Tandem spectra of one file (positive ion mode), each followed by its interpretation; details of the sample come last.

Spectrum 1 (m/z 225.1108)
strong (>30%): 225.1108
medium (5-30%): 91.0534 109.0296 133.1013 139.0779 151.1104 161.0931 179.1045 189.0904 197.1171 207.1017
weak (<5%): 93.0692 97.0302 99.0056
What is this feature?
The ion is C12H17O4+. Estimated probability 0.96. RT 3.5 min.

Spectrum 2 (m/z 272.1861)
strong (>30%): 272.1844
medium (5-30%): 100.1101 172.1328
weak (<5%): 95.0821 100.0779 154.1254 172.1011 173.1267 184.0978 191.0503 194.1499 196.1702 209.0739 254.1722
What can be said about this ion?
Best ion formula, uncertain: C14H26NO4+. This ion alone may not settle the call. RT 3.4 min.

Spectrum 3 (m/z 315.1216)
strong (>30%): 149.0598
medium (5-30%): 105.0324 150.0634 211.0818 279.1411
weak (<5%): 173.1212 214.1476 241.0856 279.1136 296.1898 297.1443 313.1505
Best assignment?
[M+H]+ of C18H18O5, probably Diethylene glycol dibenzoate, O=C(OCCOCCOC(=O)c1ccccc1)c1ccccc1. This scan alone may not settle the call. Estimated probability 0.87. RT 3.4 min.
Chance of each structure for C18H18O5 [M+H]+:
  Diethylene glycol dibenzoate, O=C(OCCOCCOC(=O)c1ccccc1)c1ccccc1 0.87
  none of these 0.13

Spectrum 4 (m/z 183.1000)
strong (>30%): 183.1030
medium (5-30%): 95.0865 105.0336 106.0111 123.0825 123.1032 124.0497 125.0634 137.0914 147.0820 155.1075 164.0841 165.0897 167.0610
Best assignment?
Best ion formula, uncertain: C10H15O3+. RT 3.4 min.

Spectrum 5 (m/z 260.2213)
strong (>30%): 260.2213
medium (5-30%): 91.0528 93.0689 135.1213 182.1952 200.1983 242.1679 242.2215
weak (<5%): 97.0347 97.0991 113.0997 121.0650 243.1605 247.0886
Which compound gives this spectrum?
The ion is C14H30NO3+. This scan alone may not settle the call. RT 3.4 min.

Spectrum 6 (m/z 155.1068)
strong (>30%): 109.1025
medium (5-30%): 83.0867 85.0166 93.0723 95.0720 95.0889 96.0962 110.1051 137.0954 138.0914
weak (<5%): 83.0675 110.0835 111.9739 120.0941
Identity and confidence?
C9H15O2+; most likely C9H14O2 as [M+H]+. No structure assigned. This scan alone may not settle the call. Estimated probability 0.91. RT 3.4 min.
Chance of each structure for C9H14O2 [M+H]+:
  4-methyl-2-propan-2-yl-2,3-dihydropyran-6-one, CC1=CC(=O)OC(C(C)C)C1 0.34
  2-nonen-4-olide, CCCCCC1C=CC(=O)O1 0.14
  2-butan-2-yl-2,3-dihydropyran-6-one, CCC(C)C1CC=CC(=O)O1 0.03
  2-butyl-3-methyl-2H-furan-5-one, CCCCC1OC(=O)C=C1C 0.03
  2-(3-methylcyclohexen-1-yl)acetic acid, CC1C=C(CC(=O)O)CCC1 0.03
  none of these 0.43

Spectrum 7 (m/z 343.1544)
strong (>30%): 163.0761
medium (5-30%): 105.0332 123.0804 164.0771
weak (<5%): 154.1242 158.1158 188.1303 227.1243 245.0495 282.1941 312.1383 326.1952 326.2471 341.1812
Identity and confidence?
Tentatively Di(propylene glycol) dibenzoate, CC(COCC(C)OC(=O)c1ccccc1)OC(=O)c1ccccc1 (C20H22O5, [M+H]+). This scan alone may not settle the call. Estimated probability 0.59. RT 3.4 min.
Chance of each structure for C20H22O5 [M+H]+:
  Di(propylene glycol) dibenzoate, CC(COCC(C)OC(=O)c1ccccc1)OC(=O)c1ccccc1 0.59
  2-(2-benzoyloxypropoxy)propyl benzoate, CC(COC(=O)c1ccccc1)OCC(C)OC(=O)c1ccccc1 0.04
  none of these 0.37

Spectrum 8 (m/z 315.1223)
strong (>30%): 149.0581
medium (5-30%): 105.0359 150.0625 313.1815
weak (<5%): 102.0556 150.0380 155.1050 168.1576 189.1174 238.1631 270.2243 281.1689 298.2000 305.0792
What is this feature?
[M+H]+ of C18H18O5, probably Diethylene glycol dibenzoate, O=C(OCCOCCOC(=O)c1ccccc1)c1ccccc1. This scan alone may not settle the call. Estimated probability 0.87. RT 3.4 min.
Chance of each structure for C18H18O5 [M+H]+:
  Diethylene glycol dibenzoate, O=C(OCCOCCOC(=O)c1ccccc1)c1ccccc1 0.87
  none of these 0.13

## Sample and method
Species: Homo sapiens
MS platform: maXis
Sample metadata: clinical group: deceased; method: reverse phase C18, positive ESI, maXis II; material: skin swab; treatment: decomposition of donor body outdoors; extract: 80% methanol
Data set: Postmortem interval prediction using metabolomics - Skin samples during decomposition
